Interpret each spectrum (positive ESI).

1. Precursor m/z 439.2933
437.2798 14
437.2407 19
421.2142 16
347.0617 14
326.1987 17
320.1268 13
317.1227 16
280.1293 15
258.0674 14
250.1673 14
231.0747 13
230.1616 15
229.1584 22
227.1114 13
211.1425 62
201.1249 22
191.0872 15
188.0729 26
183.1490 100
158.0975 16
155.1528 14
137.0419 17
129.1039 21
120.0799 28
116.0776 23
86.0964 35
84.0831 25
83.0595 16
Ion formula probably C22H39N4O5+. This scan alone may not settle the call. Elutes at 2.7 min.

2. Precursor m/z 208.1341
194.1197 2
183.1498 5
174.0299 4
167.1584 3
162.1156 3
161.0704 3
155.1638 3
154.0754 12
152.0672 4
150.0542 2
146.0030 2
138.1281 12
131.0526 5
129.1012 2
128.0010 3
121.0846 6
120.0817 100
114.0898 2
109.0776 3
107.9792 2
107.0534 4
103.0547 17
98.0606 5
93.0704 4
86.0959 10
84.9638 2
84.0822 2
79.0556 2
The ion is C12H18NO2+. This scan alone may not settle the call. (p = 0.98). Elutes at 2.7 min.
Peak assignments: 138.1281: C9H16N+; 120.0817: C8H10N+; 103.0547: C8H7+; 98.0606: C5H8NO+; 86.0959: C5H12N+

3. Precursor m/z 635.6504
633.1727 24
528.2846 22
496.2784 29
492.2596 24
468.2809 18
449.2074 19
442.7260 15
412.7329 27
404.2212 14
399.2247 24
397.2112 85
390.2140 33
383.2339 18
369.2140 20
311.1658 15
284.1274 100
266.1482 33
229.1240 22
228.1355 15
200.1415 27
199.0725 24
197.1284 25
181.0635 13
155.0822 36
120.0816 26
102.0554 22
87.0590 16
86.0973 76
Fragments with one fitting formula: 120.0816 C8H10N+, 102.0554 C4H8NO2+, 86.0973 C5H12N+. Possible markers: 120.0816 (phenylalanine immonium), 86.0973 (leucine or isoleucine immonium). Elutes at 2.8 min.

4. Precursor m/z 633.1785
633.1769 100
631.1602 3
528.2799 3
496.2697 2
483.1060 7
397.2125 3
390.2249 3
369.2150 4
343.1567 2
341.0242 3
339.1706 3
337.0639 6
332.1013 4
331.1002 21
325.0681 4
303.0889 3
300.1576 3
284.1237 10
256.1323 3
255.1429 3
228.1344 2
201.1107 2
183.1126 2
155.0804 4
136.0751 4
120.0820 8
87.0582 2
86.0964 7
Fragments with one fitting formula: 86.0964 C5H12N+. Possible markers: 86.0964 (leucine or isoleucine immonium). Elutes at 2.8 min.

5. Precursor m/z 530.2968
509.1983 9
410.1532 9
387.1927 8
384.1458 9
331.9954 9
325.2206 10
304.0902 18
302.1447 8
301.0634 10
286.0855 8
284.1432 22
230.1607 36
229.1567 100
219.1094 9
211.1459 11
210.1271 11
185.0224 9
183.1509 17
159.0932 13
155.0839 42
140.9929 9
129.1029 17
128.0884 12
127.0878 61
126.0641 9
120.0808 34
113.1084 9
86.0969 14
Ion formula probably C27H40N5O6+. (p = 0.53). Elutes at 2.9 min.
Chance of each structure for C27H39N5O6 [M+H]+: CC(C)CC(NC(=O)C1CCCN1C(=O)C(Cc1ccccc1)NC(=O)C1CCCN1C(=O)CN)C(=O)O (0.07); CCC(C)C(NC(=O)C1CCCN1C(=O)C(Cc1ccccc1)NC(=O)C1CCCN1C(=O)CN)C(=O)O (0.07); none of these (0.86)
Peak assignments: 387.1927: C21H27N2O5+; 384.1458: C21H22NO6+; 302.1447: C11H20N5O5+; 286.0855: C19H12NO2+; 284.1432: C21H18N+; 229.1567: C14H19N3+•; 219.1094: C7H15N4O4+; 210.1271: C15H16N+; 140.9929: C4HN2O4+; 129.1029: C6H13N2O+; 120.0808: C8H10N+; 86.0969: C5H12N+

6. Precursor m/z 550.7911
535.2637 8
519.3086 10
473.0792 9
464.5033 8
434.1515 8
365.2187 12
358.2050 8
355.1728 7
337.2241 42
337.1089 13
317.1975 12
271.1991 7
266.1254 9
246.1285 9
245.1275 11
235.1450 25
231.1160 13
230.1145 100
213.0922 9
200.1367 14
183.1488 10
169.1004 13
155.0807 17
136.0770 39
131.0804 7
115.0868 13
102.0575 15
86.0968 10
Fragments with one fitting formula: 169.1004 C13H13+, 115.0868 C5H11N2O+, 86.0968 C5H12N+. Elutes at 2.9 min.

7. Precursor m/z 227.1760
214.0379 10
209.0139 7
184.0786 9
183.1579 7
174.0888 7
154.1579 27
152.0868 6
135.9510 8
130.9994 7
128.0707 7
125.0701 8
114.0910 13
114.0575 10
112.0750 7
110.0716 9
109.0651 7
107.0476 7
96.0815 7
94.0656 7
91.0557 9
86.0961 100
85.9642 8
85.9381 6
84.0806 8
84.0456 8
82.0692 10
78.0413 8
Ion formula probably C12H23N2O2+. Likely class: Carboxylic acids and derivatives. (p = 0.76). Elutes at 3.2 min.
Peak assignments: 128.0707: C6H10NO2+; 125.0701: C6H9N2O+; 114.0910: C6H12NO+; 112.0750: C6H10NO+; 109.0651: C7H9O+; 96.0815: C6H10N+; 94.0656: C6H8N+; 86.0961: C5H12N+; 84.0806: C5H10N+

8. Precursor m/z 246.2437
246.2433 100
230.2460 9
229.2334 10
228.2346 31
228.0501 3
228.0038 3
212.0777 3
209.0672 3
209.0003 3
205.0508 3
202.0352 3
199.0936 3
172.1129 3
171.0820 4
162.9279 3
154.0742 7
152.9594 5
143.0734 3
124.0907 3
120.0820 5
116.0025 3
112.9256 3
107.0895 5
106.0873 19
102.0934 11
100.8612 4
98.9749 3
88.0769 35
Ion formula probably C14H32NO2+. Elutes at 3.6 min.

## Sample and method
Acquired on: maXis
Time: 72 h anaerobic incubation
Strain: Clostridium sp. HGF2
Medium: fecal culture medium with bile salts
Extract: methanol
Method: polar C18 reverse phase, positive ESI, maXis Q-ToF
Run type: medium control
Data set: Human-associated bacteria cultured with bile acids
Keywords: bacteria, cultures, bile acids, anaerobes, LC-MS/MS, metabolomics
